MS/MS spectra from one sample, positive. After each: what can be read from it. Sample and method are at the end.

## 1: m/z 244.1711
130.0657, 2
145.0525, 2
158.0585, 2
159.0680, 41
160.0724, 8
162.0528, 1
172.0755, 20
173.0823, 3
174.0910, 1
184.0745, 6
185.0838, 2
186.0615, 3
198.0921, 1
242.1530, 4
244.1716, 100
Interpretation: [M+H]+ of C16H21NO, probably HHQ, CCCCCCCc1cc(=O)c2ccccc2[nH]1. Likely class: Quinolines and derivatives. A better scan would help confirm this. Estimated probability 0.87. tR 4.0 min.
Candidates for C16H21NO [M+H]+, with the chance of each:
HHQ, CCCCCCCc1cc(=O)c2ccccc2[nH]1: 0.87
not listed: 0.13

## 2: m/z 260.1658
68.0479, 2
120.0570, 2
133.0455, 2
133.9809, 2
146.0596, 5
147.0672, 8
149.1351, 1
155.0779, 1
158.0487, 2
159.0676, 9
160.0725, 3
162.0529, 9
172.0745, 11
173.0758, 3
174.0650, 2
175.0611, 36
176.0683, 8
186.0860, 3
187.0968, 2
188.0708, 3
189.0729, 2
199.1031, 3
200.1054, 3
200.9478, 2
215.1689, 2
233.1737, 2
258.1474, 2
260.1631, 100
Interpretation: Reads as calcium adduct ion (CaC15H26N+). Estimated probability 0.70. tR 3.3 min.

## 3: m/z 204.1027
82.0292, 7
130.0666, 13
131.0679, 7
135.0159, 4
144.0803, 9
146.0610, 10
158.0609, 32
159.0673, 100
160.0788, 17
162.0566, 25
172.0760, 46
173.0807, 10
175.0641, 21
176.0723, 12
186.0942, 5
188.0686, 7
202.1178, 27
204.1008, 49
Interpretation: Reads as calcium adduct ion (CaC9H19NNa+). Estimated probability 0.77. tR 2.8 min.

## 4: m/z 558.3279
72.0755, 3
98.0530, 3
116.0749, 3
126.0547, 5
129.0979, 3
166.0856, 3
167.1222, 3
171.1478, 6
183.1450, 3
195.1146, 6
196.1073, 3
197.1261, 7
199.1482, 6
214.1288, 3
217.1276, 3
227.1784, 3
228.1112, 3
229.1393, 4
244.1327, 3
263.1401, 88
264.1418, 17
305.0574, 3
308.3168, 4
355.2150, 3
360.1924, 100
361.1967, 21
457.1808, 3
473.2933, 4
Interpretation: [M+H]+ of C29H43N5O6; probably CC(C)C(N)C(=O)NC(C(=O)N1CCCC1C(=O)N1CCCC1C(=O)NC(Cc1ccccc1)C(=O)O)C(C)C or a near isomer. Likely class: Polypeptides. Estimated probability 0.75. tR 2.8 min.
Candidates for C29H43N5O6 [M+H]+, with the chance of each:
CC(C)C(N)C(=O)NC(C(=O)N1CCCC1C(=O)N1CCCC1C(=O)NC(Cc1ccccc1)C(=O)O)C(C)C: 0.75
not listed: 0.25

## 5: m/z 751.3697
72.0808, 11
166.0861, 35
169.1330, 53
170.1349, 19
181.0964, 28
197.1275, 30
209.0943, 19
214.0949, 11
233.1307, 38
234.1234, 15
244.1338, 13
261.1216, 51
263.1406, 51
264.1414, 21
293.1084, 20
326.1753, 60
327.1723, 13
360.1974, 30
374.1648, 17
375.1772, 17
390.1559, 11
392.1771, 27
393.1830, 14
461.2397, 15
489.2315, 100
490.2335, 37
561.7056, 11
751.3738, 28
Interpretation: [M+H]+ of C38H50N6O10; probably CC(C)C(NC(=O)C1CCCN1C(=O)C(N)Cc1ccc(O)cc1)C(=O)NC(CCC(=O)O)C(=O)N1CCCC1C(=O)NC(Cc1ccccc1)C(=O)O or a near isomer. Likely class: Carboxylic acids and derivatives. Estimated probability 0.74. tR 2.9 min.
Candidates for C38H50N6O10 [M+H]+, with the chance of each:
CC(C)C(NC(=O)C1CCCN1C(=O)C(N)Cc1ccc(O)cc1)C(=O)NC(CCC(=O)O)C(=O)N1CCCC1C(=O)NC(Cc1ccccc1)C(=O)O: 0.74
not listed: 0.26

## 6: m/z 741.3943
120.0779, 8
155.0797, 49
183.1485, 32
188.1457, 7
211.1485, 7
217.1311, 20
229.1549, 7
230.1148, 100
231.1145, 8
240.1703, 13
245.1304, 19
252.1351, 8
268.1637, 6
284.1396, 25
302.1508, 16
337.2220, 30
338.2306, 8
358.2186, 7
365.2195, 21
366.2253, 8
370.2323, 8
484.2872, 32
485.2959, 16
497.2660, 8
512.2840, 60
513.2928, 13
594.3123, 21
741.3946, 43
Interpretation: [M+H]+ of C36H52N8O9; a weak lead is CCC(C)C(NC(=O)C1CCCN1C(=O)CNC(=O)C1CCCN1C(=O)C(N)Cc1ccccc1)C(=O)N1CCCC1C(=O)NC(CC(N)=O)C(=O)O or something close to it. Likely class: Polypeptides. Estimated probability 0.68. tR 2.6 min.
Candidates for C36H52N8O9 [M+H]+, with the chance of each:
CCC(C)C(NC(=O)C1CCCN1C(=O)CNC(=O)C1CCCN1C(=O)C(N)Cc1ccccc1)C(=O)N1CCCC1C(=O)NC(CC(N)=O)C(=O)O: 0.68
not listed: 0.32

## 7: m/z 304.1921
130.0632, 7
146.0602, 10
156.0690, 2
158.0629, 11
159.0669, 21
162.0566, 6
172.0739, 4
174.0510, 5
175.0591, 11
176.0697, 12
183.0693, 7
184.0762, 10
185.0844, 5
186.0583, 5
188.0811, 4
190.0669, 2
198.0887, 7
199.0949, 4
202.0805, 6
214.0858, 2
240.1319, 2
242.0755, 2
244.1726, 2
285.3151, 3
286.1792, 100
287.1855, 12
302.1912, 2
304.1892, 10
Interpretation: Losses from the precursor: H2O to 286.1792. Ion formula probably C18H26NO3+. Estimated probability 0.82. tR 4.1 min.

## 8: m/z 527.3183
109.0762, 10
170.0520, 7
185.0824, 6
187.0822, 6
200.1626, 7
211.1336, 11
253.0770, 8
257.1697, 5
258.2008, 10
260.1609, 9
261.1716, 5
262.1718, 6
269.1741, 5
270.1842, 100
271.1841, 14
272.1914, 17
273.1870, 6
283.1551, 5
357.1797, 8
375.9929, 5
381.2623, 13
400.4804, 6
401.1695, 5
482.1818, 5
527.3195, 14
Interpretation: Losses from the precursor: C6H10O4 to 381.2623. [M+Na]+ of C26H48O9; a weak lead is Rha-C10-C10, CCCCCCCC(CC(=O)O)OC(=O)CC(CCCCCCC)OC1OC(C)C(O)C(O)C1O or something close to it. A better scan would help confirm this. Estimated probability 0.68. tR 4.3 min.
Candidates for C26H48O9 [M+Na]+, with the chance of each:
Rha-C10-C10, CCCCCCCC(CC(=O)O)OC(=O)CC(CCCCCCC)OC1OC(C)C(O)C(O)C1O: 0.33
not listed: 0.67

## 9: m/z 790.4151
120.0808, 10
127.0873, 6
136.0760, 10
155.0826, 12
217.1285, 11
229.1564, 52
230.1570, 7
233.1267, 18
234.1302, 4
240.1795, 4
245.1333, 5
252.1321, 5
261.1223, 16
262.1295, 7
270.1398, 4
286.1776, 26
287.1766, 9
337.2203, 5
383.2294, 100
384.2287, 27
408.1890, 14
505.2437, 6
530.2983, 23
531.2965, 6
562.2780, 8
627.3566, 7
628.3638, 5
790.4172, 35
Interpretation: [M+H]+ of C41H55N7O9; a weak lead is CCC(C)C(NC(=O)C1CCCN1C(=O)CNC(=O)C1CCCN1C(=O)C(Cc1ccccc1)NC(=O)C1CCCN1C(=O)C(N)Cc1ccc(O)cc1)C(=O)O or something close to it. Estimated probability 0.69. tR 3.1 min.
Candidates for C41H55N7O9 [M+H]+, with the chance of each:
CCC(C)C(NC(=O)C1CCCN1C(=O)CNC(=O)C1CCCN1C(=O)C(Cc1ccccc1)NC(=O)C1CCCN1C(=O)C(N)Cc1ccc(O)cc1)C(=O)O: 0.69
not listed: 0.31

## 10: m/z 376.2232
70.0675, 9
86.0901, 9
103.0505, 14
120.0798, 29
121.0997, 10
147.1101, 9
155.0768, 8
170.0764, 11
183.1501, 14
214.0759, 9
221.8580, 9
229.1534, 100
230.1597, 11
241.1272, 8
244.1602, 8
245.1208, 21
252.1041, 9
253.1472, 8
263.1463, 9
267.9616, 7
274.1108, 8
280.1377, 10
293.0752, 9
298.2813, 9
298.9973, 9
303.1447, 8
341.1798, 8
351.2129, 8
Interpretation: Ion formula probably C20H30N3O4+. Estimated probability 0.58. tR 2.8 min.
Candidates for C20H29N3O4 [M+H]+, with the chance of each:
Phe-Pro-Ile, CCC(C)C(NC(=O)C1CCCN1C(=O)C(N)Cc1ccccc1)C(=O)O: 0.38
CC(C)C(NC(=O)C1CCN(C(=O)C(N)Cc2ccccc2)CC1)C(=O)O: 0.08
not listed: 0.54

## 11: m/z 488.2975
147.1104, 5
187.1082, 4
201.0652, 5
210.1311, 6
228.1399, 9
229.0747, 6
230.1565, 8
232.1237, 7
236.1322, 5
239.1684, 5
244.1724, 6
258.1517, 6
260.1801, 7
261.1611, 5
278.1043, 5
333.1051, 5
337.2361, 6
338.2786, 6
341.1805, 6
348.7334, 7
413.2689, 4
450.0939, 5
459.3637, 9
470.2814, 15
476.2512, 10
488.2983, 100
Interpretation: Losses from the precursor: H2O to 470.2814. Ion formula probably C26H43NNaO6+. A better scan would help confirm this. Estimated probability 0.87. tR 3.6 min.
Candidates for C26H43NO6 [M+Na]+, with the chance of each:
glycocholic acid, CC(CCC(=O)NCC(=O)O)C1CCC2C3C(O)CC4CC(O)CCC4(C)C3CC(O)C12C: 0.14
not listed: 0.86

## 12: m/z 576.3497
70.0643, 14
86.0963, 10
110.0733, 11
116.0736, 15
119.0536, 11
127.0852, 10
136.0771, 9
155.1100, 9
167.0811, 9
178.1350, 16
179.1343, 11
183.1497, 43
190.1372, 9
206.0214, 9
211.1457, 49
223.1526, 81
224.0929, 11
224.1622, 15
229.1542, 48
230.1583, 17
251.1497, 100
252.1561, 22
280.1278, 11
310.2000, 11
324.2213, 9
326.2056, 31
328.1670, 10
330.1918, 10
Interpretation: Ion formula probably C28H46N7O6+. Estimated probability 0.71. tR 3.0 min.
Candidates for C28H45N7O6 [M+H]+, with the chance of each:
CC(C)CC(NC(=O)C1CCCN1C(=O)C(CC(C)C)NC(=O)C(N)Cc1cnc[nH]1)C(=O)N1CCCC1C(=O)O: 0.16
CC(C)CC(N)C(=O)NC(Cc1cnc[nH]1)C(=O)N1CCCC1C(=O)NC(CC(C)C)C(=O)N1CCCC1C(=O)O (in silico): 0.07
CCC(C)C(NC(=O)C1CCCN1C(=O)C(NC(=O)C(N)Cc1cnc[nH]1)C(C)CC)C(=O)N1CCCC1C(=O)O (in silico): 0.06
not listed: 0.71

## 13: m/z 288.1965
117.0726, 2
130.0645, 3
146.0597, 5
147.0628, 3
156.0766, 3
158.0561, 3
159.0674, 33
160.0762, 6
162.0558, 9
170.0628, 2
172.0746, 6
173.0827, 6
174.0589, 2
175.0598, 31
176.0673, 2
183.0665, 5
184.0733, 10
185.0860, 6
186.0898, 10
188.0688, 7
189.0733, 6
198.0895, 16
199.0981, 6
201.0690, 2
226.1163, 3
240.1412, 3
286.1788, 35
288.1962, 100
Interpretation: Ion formula C18H26NO2+; adduct and structure open. tR 4.1 min.

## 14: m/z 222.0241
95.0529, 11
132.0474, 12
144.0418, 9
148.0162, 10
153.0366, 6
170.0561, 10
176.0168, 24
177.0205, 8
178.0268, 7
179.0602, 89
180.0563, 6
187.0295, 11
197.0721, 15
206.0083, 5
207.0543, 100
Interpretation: Losses from the precursor: CH2O2 to 176.0168. Ion formula probably C10H8NO3S+. A better scan would help confirm this. Some main peaks are unassigned, so the spectrum may be mixed. tR 3.4 min.

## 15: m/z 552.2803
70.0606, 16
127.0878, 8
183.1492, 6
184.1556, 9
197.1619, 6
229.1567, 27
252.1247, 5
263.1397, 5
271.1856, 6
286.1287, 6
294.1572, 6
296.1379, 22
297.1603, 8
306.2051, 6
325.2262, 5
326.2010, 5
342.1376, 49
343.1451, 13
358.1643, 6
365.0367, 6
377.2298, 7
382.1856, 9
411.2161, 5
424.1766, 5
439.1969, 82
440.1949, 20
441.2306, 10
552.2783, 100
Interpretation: Ion formula probably C27H39N5NaO6+. Another ion of the same compound would help confirm this. Estimated probability 0.67. tR 2.9 min.

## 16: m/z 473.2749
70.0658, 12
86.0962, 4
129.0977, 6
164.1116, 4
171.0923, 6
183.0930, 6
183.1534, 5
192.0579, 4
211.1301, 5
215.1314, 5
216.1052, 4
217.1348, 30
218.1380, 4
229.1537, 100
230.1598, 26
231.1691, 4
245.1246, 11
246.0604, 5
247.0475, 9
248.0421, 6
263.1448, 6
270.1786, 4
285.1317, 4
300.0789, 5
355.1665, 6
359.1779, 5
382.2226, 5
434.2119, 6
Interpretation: C25H37N4O5+; most likely C25H36N4O5 as [M+H]+. No structure assigned. Likely class: Polypeptides. A better scan would help confirm this. Estimated probability 0.82. tR 2.9 min.
Candidates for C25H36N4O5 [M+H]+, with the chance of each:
CCC(C)C(NC(=O)C1CCCN1C(=O)C(Cc1ccccc1)NC(=O)C1CCCN1)C(=O)O (in silico): 0.15
CC(C)CC(NC(=O)C1CCCN1C(=O)C(Cc1ccccc1)NC(=O)C1CCCN1)C(=O)O (in silico): 0.03
not listed: 0.82

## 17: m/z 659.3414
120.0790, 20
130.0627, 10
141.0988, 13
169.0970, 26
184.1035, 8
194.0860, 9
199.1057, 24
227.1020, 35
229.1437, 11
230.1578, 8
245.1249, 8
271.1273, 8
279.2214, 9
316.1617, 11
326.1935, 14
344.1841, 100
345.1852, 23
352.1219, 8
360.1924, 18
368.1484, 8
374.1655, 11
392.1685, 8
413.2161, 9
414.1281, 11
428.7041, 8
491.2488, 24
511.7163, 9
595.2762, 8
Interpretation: Ion formula probably C32H47N6O9+. A better scan would help confirm this. Estimated probability 0.74. tR 2.8 min.
Candidates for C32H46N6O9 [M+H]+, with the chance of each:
CC(N)C(=O)N1CCCC1C(=O)NC(Cc1ccccc1)C(=O)N1CCCC1C(=O)NC(CCC(=O)O)C(=O)NC(C(=O)O)C(C)C (in silico): 0.15
not listed: 0.85

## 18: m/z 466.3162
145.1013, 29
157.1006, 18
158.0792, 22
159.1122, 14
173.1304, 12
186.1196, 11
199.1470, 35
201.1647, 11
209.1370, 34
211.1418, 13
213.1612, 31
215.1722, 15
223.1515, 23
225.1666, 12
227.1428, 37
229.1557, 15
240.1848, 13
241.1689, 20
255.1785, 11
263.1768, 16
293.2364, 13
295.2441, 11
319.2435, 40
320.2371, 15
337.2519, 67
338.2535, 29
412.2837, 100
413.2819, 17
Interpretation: Losses from the precursor: 3 H2O to 412.2837. [M+H]+ of C26H43NO6, probably glycocholic acid, CC(CCC(=O)NCC(=O)O)C1CCC2C3C(O)CC4CC(O)CCC4(C)C3CC(O)C12C. Likely class: Steroids and steroid derivatives. Estimated probability 0.82. tR 3.6 min.
Candidates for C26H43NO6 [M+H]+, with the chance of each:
glycocholic acid, CC(CCC(=O)NCC(=O)O)C1CCC2C3C(O)CC4CC(O)CCC4(C)C3CC(O)C12C: 0.82
not listed: 0.18

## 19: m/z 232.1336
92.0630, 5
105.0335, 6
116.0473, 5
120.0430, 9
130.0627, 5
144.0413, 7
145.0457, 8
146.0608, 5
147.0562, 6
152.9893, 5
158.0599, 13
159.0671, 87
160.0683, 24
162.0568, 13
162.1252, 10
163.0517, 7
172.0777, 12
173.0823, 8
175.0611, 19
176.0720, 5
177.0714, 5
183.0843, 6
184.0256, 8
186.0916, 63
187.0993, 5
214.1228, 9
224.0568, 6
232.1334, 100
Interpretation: Losses from the precursor: H2O to 214.1228, C2H6O to 186.0916. Ion formula probably C14H18NO2+. Estimated probability 0.83. tR 3.4 min.

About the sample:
Species: Pseudomonas aeruginosa
Instrument: microTOF LC
Extract: ethyl acetate/methanol
Genotype: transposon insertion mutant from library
Strain: PA14
Study: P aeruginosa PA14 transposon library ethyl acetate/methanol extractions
